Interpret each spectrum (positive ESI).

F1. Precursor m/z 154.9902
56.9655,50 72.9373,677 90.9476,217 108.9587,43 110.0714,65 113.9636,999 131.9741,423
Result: Reads as inorganic or metal-containing ion. (p = 0.80). Eluted at 1.3 min.

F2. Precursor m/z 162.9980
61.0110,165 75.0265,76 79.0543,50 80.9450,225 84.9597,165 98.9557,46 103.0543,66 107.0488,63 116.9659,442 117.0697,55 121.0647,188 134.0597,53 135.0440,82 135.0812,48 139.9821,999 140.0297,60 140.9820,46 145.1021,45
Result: Reads as inorganic or metal-containing ion. (p = 0.80). Eluted at 1.3 min.

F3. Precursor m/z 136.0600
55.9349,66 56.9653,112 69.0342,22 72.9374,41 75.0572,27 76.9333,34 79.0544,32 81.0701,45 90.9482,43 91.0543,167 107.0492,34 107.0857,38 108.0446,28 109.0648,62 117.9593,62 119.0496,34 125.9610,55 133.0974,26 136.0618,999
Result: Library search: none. Formula: undetermined. Eluted at 1.3 min.

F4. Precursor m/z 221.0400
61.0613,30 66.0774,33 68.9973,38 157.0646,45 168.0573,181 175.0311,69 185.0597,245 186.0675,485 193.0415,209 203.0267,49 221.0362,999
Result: Likely calcium adduct ion: CaC11H14Cl+. (p = 0.57). Eluted at 1.4 min.

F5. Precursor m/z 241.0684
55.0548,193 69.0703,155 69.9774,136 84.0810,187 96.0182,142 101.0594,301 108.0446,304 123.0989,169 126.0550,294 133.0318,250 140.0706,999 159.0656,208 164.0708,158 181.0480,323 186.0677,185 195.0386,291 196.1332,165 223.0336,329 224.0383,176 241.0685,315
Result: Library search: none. Formula: undetermined. Mass differences fit C2H4O2 to 181.0480. Low-mass fragments fit 108.0446 C6H6NO+, 101.0594 C5H9O2+, 69.0703 C5H9+, 55.0548 C4H7+. Eluted at 1.4 min.

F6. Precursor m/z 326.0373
70.0653,455(C4H8N+) 95.0603,88(C5H7N2+) 96.0443,98(C5H6NO+) 110.0714,114(C5H8N3+) 112.0871,110 119.0856,59 134.0477,127(C7H6N2O+•) 152.0949,76(C8H12N2O+•) 156.0770,106 211.1072,60 232.0290,108(C9H6N5OS+ (C2H6O2S lost)) 233.0356,398(C9H7N5OS+•) 246.0445,265(C10H8N5OS+ (CH4O2S lost)) 247.1189,713 260.0238,129(C10H6N5O2S+ (CH6OS lost)) 261.0310,528(C10H7N5O2S+•) 279.0266,85 279.0618,60 279.9939,89 295.0205,82 308.0257,686(C11H10N5O2S2+ (H2O lost)) 326.0372,999(C11H12N5O3S2+ precursor)
Result: Composition C11H12N5O3S2+; not identified further. (p = 0.94). Eluted at 1.4 min.

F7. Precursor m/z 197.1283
84.0809,297(C5H10N+ (C5H7NO2 lost)) 98.0602,46(C5H8NO+ (C5H9NO lost)) 130.0868,151(C6H12NO2+ (C4H5N lost)) 134.0963,999(C9H12N+ (CH5NO2 lost)) 174.9855,105 197.1292,203(C10H17N2O2+ precursor)
Result: Likely alpha-Amino-1H-pyrrole-1-hexanoic acid, NC(CCCCn1cccc1)C(=O)O (C10H16N2O2, [M+H]+). (p = 0.72). Eluted at 1.4 min.
Chance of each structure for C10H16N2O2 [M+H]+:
- alpha-Amino-1H-pyrrole-1-hexanoic acid, NC(CCCCn1cccc1)C(=O)O, p=0.72
- not listed, p=0.28

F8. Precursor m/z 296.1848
54.9139,13 55.0546,63(C4H7+) 71.0687,17 77.9386,14 83.0491,23(C5H7O+) 84.0439,17(C4H6NO+) 84.0808,21(C5H10N+) 90.0357,14 101.0595,75(C5H9O2+ (C11H17NO2 lost)) 120.0805,65(C8H10N+ (C8H16O4 lost)) 136.0754,75(C8H10NO+ (C8H16O3 lost)) 165.1154,22 166.0862,30(C9H12NO2+ (C7H14O2 lost)) 185.8478,17 196.1330,288(C11H18NO2+ (C5H8O2 lost)) 197.1283,28 208.0602,26 223.1187,19 237.1228,17 296.1848,999(C16H26NO4+ precursor)
Result: Ion formula probably C16H26NO4+. This scan alone may not settle the call. (p = 0.90). Eluted at 1.4 min.

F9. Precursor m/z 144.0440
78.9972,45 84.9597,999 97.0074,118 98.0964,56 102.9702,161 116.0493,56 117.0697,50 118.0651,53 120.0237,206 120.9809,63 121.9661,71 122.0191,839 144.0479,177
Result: Ion formula probably C9H6NO+. This scan alone may not settle the call. Some main peaks are unassigned, so the spectrum may be mixed. Eluted at 1.5 min.

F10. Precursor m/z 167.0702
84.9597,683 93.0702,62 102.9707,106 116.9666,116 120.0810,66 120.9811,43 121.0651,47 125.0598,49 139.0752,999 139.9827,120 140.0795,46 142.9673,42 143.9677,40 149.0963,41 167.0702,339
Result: Ion formula probably C9H11O3+. Eluted at 1.5 min.

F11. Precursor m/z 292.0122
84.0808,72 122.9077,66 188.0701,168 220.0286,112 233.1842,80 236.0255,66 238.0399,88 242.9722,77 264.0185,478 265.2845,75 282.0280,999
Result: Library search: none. Formula: undetermined. Mass differences fit CO to 264.0185. Low-mass fragments fit 84.0808 C5H10N+. Eluted at 1.5 min.

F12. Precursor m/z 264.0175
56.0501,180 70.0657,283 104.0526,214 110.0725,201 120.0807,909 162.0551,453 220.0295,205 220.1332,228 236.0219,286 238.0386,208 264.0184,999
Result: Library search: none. Formula: undetermined. Mass differences fit CO to 236.0219. Low-mass fragments fit 70.0657 C4H8N+, 56.0501 C3H6N+. Eluted at 1.5 min.

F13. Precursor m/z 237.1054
55.0551,27(C4H7+ (C8H10N2OS lost)) 56.0403,31 90.0372,65(C3H8NS+ (C9H9NO lost)) 101.0599,44 137.0829,35(C8H11NO+•) 137.1071,70(C8H13N2+ (C4H4OS lost)) 155.9082,32 169.0689,38(C9H13OS+ (C3H4N2 lost)) 193.0417,60 220.1324,46 237.1057,999(C12H17N2OS+ precursor)
Result: Tentatively 4-(5,6-dihydro-4H-1,3-thiazin-2-ylamino)-3,5-dimethylphenol, Cc1cc(O)cc(C)c1NC1=NCCCS1 (C12H16N2OS, [M+H]+). (p = 0.65). Eluted at 1.5 min.
Chance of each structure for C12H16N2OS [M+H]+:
- 4-(5,6-dihydro-4H-1,3-thiazin-2-ylamino)-3,5-dimethylphenol, Cc1cc(O)cc(C)c1NC1=NCCCS1, p=0.65
- not listed, p=0.35

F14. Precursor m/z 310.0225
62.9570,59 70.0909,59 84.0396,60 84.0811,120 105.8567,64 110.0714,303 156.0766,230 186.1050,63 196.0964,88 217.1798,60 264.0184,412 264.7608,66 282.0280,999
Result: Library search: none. Formula: undetermined. Mass differences fit CO to 282.0280, CH2O2 to 264.0184. Low-mass fragments fit 84.0811 C5H10N+. Eluted at 1.5 min.

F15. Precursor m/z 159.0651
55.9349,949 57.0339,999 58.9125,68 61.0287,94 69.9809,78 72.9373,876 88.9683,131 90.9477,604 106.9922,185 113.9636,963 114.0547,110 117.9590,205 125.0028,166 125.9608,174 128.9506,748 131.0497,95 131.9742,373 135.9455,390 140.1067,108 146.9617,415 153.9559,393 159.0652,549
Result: Ion formula probably C7H11O4+. This scan alone may not settle the call. Some main peaks are unassigned, so the spectrum may be mixed. Eluted at 1.6 min.

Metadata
Organism: Mus musculus
MS platform: Q Exactive
Sample: method: C18 reverse phase, positive mode, Q Exactive; time: surgery; strain: C57BL/6N; sleep: ad libitum; material: stool; extract: methanol-water (1:1); latitude and longitude as deposited: 42.06 N, 87.67 W; treatment: BBS (control)
Project: ONR Primary - Stool
Repository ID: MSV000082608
